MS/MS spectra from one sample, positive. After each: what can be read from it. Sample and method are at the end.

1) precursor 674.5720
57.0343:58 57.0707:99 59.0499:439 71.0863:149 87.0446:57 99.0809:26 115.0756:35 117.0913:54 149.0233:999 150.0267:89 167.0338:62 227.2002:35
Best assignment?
Small ions: 117.0913 C6H13O2+, 87.0446 C4H7O2+, 71.0863 C5H11+, 59.0499 C3H7O+, 57.0707 C4H9+, 57.0343 C3H5O+. No formula scored well. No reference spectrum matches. tR 43.8 min.

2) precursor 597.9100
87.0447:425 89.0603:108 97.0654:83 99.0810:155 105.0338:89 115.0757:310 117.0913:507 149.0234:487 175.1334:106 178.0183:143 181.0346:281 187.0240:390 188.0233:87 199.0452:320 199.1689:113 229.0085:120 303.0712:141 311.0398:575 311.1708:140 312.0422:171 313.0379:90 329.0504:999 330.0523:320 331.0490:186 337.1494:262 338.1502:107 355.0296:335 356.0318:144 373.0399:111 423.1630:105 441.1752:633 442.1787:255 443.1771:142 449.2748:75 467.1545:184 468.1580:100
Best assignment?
Small ions: 117.0913 C6H13O2+, 115.0757 C6H11O2+, 99.0810 C6H11O+, 97.0654 C6H9O+, 89.0603 C4H9O2+, 87.0447 C4H7O2+. No formula scored well. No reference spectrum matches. tR 43.8 min.

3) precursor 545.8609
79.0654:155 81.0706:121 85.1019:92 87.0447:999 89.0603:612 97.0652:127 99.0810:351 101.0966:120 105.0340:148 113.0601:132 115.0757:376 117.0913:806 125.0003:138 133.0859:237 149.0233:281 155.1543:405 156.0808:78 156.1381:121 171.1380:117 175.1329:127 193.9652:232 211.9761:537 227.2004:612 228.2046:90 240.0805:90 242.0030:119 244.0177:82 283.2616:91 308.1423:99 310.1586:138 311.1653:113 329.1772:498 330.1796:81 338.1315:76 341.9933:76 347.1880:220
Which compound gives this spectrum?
Small ions: 156.0808 C11H10N+, 155.1543 C9H19N2+, 117.0913 C6H13O2+, 115.0757 C6H11O2+, 113.0601 C6H9O2+, 101.0966 C6H13O+, 99.0810 C6H11O+, 97.0652 C6H9O+, 89.0603 C4H9O2+, 87.0447 C4H7O2+, 85.1019 C6H13+, 81.0706 C6H9+. No formula scored well. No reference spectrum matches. tR 43.8 min.

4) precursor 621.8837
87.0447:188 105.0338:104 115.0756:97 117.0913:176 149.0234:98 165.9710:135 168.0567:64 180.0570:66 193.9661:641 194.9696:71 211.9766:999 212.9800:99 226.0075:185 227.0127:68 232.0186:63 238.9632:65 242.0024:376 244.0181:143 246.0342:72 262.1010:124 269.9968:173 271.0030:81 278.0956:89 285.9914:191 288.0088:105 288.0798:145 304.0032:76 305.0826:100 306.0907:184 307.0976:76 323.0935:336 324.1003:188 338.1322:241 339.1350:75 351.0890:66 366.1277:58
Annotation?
Small ions: 117.0913 C6H13O2+, 115.0756 C6H11O2+, 87.0447 C4H7O2+. No formula scored well. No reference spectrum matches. tR 43.8 min.

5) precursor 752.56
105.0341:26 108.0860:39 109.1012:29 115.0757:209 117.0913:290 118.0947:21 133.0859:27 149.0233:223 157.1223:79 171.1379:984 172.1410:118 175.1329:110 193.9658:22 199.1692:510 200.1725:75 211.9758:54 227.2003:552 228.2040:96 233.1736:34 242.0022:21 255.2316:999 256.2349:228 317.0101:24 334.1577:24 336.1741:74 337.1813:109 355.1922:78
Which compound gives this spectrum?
Small ions: 117.0913 C6H13O2+, 115.0757 C6H11O2+. No formula scored well. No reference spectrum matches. tR 43.9 min.

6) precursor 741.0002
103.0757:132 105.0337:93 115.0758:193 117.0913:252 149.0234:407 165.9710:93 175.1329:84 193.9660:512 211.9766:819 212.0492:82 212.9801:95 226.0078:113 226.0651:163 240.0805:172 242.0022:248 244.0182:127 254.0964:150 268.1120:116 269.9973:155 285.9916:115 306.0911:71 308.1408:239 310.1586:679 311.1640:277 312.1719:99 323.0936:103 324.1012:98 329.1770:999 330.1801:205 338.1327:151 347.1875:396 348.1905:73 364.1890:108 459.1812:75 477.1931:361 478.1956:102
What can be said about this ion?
Small ions: 117.0913 C6H13O2+, 115.0758 C6H11O2+, 103.0757 C5H11O2+. No formula scored well. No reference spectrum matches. tR 43.9 min.

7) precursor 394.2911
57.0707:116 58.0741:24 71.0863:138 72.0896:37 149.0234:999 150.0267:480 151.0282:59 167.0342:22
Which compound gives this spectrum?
Small ions: 71.0863 C5H11+, 57.0707 C4H9+. No formula scored well. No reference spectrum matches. tR 44.0 min.

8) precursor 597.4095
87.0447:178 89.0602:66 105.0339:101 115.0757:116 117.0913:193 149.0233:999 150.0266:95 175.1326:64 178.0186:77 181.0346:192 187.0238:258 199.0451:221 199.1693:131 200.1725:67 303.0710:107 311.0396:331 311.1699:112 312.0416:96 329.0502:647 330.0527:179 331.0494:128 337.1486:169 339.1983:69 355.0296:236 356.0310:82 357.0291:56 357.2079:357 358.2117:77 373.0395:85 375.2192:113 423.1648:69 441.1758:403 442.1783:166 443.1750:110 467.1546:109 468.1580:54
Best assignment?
Small ions: 117.0913 C6H13O2+, 115.0757 C6H11O2+, 89.0602 C4H9O2+, 87.0447 C4H7O2+. No formula scored well. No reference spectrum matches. tR 44.0 min.

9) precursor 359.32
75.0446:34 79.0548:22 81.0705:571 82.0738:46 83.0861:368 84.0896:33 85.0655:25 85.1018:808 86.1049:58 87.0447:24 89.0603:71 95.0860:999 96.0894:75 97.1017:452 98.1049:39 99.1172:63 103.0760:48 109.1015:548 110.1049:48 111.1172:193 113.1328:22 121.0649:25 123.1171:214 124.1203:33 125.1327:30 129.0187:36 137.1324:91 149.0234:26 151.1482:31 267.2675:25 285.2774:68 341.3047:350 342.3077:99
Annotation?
Small ions: 137.1324 C10H17+, 123.1171 C9H15+, 111.1172 C8H15+, 109.1015 C8H13+, 99.1172 C7H15+, 97.1017 C7H13+, 95.0860 C7H11+, 89.0603 C4H9O2+, 85.1018 C6H13+, 83.0861 C6H11+, 81.0705 C6H9+. No formula scored well. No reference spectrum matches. tR 44.0 min.

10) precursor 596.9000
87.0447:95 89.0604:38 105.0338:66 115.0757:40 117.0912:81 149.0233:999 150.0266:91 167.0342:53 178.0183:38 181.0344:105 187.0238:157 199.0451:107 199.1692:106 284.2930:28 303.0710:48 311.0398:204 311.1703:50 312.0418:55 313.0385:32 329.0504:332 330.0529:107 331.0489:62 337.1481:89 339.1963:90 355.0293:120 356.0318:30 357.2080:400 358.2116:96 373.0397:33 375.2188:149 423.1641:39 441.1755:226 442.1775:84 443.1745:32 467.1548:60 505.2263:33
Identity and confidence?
Small ions: 117.0912 C6H13O2+, 87.0447 C4H7O2+. No formula scored well. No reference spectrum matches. tR 44.0 min.

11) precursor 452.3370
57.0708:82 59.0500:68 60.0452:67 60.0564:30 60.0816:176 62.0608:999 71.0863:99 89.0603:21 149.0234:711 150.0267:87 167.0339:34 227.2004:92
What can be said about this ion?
Small ions: 71.0863 C5H11+, 62.0608 C2H8NO+, 60.0816 C3H10N+, 60.0452 C2H6NO+, 59.0500 C3H7O+, 57.0708 C4H9+. No formula scored well. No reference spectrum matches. tR 44.1 min.

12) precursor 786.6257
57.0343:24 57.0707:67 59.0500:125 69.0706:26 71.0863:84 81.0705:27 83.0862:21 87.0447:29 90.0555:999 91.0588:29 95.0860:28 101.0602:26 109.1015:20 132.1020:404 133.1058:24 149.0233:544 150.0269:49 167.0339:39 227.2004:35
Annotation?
Small ions: 90.0555 C3H8NO2+, 71.0863 C5H11+, 59.0500 C3H7O+, 57.0707 C4H9+. No formula scored well. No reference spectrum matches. tR 44.1 min.

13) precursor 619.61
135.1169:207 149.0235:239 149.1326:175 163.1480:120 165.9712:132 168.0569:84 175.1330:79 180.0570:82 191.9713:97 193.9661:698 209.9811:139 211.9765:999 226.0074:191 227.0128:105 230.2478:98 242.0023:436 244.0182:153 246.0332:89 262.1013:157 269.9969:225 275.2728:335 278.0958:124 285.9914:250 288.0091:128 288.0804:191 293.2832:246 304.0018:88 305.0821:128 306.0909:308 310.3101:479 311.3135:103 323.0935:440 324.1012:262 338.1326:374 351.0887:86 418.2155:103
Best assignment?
Small ions: 149.1326 C11H17+, 135.1169 C10H15+. No formula scored well. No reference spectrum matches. tR 44.1 min.

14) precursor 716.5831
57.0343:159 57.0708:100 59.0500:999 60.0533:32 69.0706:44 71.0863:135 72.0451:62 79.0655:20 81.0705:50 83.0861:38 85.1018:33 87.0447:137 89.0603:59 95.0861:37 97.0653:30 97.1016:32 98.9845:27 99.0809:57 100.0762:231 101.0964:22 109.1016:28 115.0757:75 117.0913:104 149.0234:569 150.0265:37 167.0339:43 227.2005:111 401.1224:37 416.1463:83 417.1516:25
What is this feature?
Small ions: 117.0913 C6H13O2+, 115.0757 C6H11O2+, 100.0762 C5H10NO+, 99.0809 C6H11O+, 89.0603 C4H9O2+, 87.0447 C4H7O2+, 72.0451 C3H6NO+, 71.0863 C5H11+, 59.0500 C3H7O+, 57.0708 C4H9+, 57.0343 C3H5O+. No formula scored well. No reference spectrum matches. tR 44.1 min.

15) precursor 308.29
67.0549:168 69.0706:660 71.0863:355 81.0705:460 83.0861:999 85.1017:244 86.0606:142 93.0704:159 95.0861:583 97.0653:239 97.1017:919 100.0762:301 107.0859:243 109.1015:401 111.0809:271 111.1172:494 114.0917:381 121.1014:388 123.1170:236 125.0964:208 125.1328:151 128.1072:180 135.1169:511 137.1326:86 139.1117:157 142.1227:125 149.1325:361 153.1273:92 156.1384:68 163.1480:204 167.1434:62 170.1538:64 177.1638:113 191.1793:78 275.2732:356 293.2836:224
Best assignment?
Small ions: 107.0859 C8H11+, 100.0762 C5H10NO+, 97.1017 C7H13+, 97.0653 C6H9O+, 95.0861 C7H11+, 93.0704 C7H9+, 86.0606 C4H8NO+, 85.1017 C6H13+, 83.0861 C6H11+, 81.0705 C6H9+, 71.0863 C5H11+, 69.0706 C5H9+, 67.0549 C5H7+. No formula scored well. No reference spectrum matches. tR 44.1 min.

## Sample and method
Source: Theonella swinhoei
Mass spectrometer: Q Exactive
Preparation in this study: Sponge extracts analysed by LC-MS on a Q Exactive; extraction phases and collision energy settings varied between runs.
Study: Theonella swinhoei (white chemotype)
Repository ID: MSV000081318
